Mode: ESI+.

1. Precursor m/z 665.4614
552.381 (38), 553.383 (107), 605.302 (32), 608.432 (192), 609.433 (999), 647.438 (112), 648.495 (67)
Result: Best ion formula, uncertain: C42H64O4P+. The selected precursor is its M+2 isotope peak. RT 77.9 min.

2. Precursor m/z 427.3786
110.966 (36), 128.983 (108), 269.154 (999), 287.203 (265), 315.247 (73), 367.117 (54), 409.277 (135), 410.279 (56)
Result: Ion formula C26H51O4+; adduct and structure open. A better scan would help confirm this. Much of the strong signal is not assigned to this ion. RT 78.1 min.

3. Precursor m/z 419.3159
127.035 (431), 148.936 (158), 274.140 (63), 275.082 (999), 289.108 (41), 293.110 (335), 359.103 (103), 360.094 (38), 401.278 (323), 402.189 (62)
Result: Best ion formula, uncertain: C26H43O4+. A better scan would help confirm this. Much of the strong signal is not assigned to this ion. RT 78.6 min.

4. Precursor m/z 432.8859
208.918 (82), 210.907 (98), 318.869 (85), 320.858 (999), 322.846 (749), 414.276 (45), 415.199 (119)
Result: Reads as inorganic or metal-containing ion. A better scan would help confirm this. (p = 0.78). RT 78.5 min.

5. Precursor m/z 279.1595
95.085 (397, C7H11+), 109.101 (398, C8H13+), 119.085 (122, C9H11+), 121.101 (342, C9H13+), 123.080 (197, C8H11O+), 123.117 (225, C9H15+), 130.087 (188), 135.116 (344, C10H15+), 137.096 (196, C9H13O+), 149.023 (999, C8H5O3+), 149.132 (135, C11H17+), 151.112 (130, C10H15O+), 159.116 (205), 163.146 (135), 201.046 (287), 205.968 (157), 219.054 (165), 222.976 (124), 240.895 (123), 261.135 (114), 261.165 (195), 261.218 (301)
Result: Tentatively Dibutyl phthalate, CCCCOC(=O)c1ccccc1C(=O)OCCCC or a related isomer (C16H22O4, [M+H]+). Class: Benzene and substituted derivatives. (p = 0.56). RT 77.5 min.
Possible structures for C16H22O4 [M+H]+ (probability): Dibutyl phthalate, CCCCOC(=O)c1ccccc1C(=O)OCCCC (9%) | Octyl hydrogen phthalate, CCCCCCCCOC(=O)c1ccccc1C(=O)O (3%) | something else (88%)

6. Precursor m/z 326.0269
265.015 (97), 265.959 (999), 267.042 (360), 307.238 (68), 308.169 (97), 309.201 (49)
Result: Reads as inorganic or metal-containing ion. A better scan would help confirm this. (p = 0.78). RT 78.0 min.

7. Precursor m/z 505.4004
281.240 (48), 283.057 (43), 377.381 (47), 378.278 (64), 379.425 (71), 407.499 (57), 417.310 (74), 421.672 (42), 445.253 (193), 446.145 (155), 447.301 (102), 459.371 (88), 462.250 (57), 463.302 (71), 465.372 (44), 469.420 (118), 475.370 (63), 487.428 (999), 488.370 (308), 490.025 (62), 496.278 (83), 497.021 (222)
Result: Best ion formula, uncertain: C30H53N2O4+. A better scan would help confirm this. Much of the strong signal is not assigned to this ion. RT 78.8 min.

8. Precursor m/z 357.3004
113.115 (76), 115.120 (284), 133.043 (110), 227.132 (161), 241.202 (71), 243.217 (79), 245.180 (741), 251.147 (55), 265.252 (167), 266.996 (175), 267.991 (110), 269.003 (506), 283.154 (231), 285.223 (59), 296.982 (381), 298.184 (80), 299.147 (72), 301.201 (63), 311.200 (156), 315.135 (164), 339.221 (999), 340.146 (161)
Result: Best ion formula, uncertain: C21H41O4+. Much of the strong signal is not assigned to this ion. RT 78.8 min.

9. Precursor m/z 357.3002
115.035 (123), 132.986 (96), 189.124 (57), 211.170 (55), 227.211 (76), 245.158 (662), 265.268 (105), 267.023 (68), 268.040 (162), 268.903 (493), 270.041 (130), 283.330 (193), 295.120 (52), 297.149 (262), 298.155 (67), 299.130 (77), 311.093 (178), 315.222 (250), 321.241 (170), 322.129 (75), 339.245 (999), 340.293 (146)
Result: Best ion formula, uncertain: C21H41O4+. A better scan would help confirm this. Much of the strong signal is not assigned to this ion. RT 77.7 min.

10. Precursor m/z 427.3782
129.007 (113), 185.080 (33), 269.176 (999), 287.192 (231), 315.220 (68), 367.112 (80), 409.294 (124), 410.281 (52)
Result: Ion formula C26H51O4+; adduct and structure open. A better scan would help confirm this. Much of the strong signal is not assigned to this ion. RT 79.2 min.

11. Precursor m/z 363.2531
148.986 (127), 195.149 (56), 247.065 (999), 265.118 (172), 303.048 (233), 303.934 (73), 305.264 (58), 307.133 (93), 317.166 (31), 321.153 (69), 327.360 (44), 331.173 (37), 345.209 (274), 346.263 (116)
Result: Best ion formula, uncertain: C22H35O4+. Much of the strong signal is not assigned to this ion. RT 77.8 min.

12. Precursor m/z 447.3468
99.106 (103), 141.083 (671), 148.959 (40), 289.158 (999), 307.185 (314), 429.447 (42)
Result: Best ion formula, uncertain: C28H47O4+. A better scan would help confirm this. Much of the strong signal is not assigned to this ion. RT 78.4 min.

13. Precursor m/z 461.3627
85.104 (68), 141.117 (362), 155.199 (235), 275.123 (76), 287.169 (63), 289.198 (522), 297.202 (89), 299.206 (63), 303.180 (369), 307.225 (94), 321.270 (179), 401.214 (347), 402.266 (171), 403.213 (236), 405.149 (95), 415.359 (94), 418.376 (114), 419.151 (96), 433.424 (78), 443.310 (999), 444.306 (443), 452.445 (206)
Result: Best ion formula, uncertain: C29H49O4+. A better scan would help confirm this. Much of the strong signal is not assigned to this ion. RT 78.4 min.

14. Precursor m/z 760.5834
184.007 (999), 281.150 (59, C12H26O5P+), 281.980 (36), 283.075 (50), 429.279 (32), 430.220 (39), 431.083 (41), 503.163 (42), 505.234 (101), 547.455 (73), 619.635 (45), 660.125 (43), 700.112 (30), 700.916 (35), 742.588 (188), 743.567 (165)
Result: Best ion formula, uncertain: C42H83NO8P+. (p = 0.53). RT 77.9 min.

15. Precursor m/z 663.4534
439.202 (140, C26H32O4P+), 495.265 (999, C30H40O4P+), 551.327 (671, C34H48O4P+), 607.390 (173, C38H56O4P+ loss of C4H8)
Result: [M+H]+ of C42H63O4P, probably Tris(2,4-di-tert-butylphenyl)phosphate, CC(C)(C)c1ccc(OP(=O)(Oc2ccc(C(C)(C)C)cc2C(C)(C)C)Oc2ccc(C(C)(C)C)cc2C(C)(C)C)c(C(C)(C)C)c1. Class: Organic phosphoric acids and derivatives. (p = 0.80). RT 78.4 min.
Possible structures for C42H63O4P [M+H]+ (probability): Tris(2,4-di-tert-butylphenyl)phosphate, CC(C)(C)c1ccc(OP(=O)(Oc2ccc(C(C)(C)C)cc2C(C)(C)C)Oc2ccc(C(C)(C)C)cc2C(C)(C)C)c(C(C)(C)C)c1 (80%) | tris(3,5-ditert-butylphenyl) phosphate, CC(C)(C)c1cc(OP(=O)(Oc2cc(C(C)(C)C)cc(C(C)(C)C)c2)Oc2cc(C(C)(C)C)cc(C(C)(C)C)c2)cc(C(C)(C)C)c1 (4%) | something else (16%)

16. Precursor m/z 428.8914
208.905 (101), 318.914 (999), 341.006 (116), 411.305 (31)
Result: [M+H]+ of C9H15Cl6O4P, probably Tris(1,3-dichloro-2-propyl) phosphate, O=P(OC(CCl)CCl)(OC(CCl)CCl)OC(CCl)CCl. Class: Organic phosphoric acids and derivatives. A better scan would help confirm this. (p = 0.75). RT 78.7 min.
Possible structures for C9H15Cl6O4P [M+H]+ (probability): Tris(1,3-dichloro-2-propyl) phosphate, O=P(OC(CCl)CCl)(OC(CCl)CCl)OC(CCl)CCl (75%) | something else (25%)

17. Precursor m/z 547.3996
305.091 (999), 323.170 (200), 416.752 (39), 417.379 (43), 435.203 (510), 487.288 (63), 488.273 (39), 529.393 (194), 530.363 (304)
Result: Ion formula C33H55O6+; adduct and structure open. A better scan would help confirm this. Much of the strong signal is not assigned to this ion. RT 78.9 min.

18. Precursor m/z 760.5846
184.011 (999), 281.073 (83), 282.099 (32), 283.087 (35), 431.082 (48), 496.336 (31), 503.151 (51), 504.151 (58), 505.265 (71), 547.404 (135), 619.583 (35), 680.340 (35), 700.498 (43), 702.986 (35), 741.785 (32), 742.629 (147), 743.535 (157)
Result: Ion formula C42H83NO8P+; adduct and structure open. A better scan would help confirm this. RT 79.0 min.

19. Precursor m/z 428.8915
98.984 (999), 149.045 (52), 208.953 (543, C3H8Cl2O4P+), 318.922 (93), 341.017 (111), 359.028 (152)
Result: Likely Tris(1,3-dichloro-2-propyl) phosphate, O=P(OC(CCl)CCl)(OC(CCl)CCl)OC(CCl)CCl or a close isomer (C9H15Cl6O4P, [M+H]+). Class: Organic phosphoric acids and derivatives. (p = 0.77). RT 77.6 min.
Possible structures for C9H15Cl6O4P [M+H]+ (probability): Tris(1,3-dichloro-2-propyl) phosphate, O=P(OC(CCl)CCl)(OC(CCl)CCl)OC(CCl)CCl (40%) | something else (60%)

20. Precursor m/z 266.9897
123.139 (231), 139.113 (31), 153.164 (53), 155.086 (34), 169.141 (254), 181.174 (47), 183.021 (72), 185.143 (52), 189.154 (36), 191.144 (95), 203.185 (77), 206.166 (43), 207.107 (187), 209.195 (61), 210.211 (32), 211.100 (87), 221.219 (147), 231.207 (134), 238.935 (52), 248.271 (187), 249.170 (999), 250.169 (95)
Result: Reads as inorganic or metal-containing ion. A better scan would help confirm this. (p = 0.78). RT 78.4 min.

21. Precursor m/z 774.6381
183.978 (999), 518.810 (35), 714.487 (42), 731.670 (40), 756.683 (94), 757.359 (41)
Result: Best ion formula, uncertain: C44H89NO7P+. A better scan would help confirm this. RT 78.1 min.

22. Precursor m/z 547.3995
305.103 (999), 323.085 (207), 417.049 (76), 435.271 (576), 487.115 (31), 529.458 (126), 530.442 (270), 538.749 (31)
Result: Ion formula C33H55O6+; adduct and structure open. A better scan would help confirm this. Much of the strong signal is not assigned to this ion. RT 77.8 min.

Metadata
Species: Homo sapiens
Acquired on: LTQ Orbitrap Velos
Method: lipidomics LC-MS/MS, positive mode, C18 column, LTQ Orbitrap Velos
Treatment: mock infection
Strain: Calu-3
Extract: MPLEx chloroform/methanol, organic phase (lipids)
Time: 0 h
Material: cultured lung cells, lipid extract
Study: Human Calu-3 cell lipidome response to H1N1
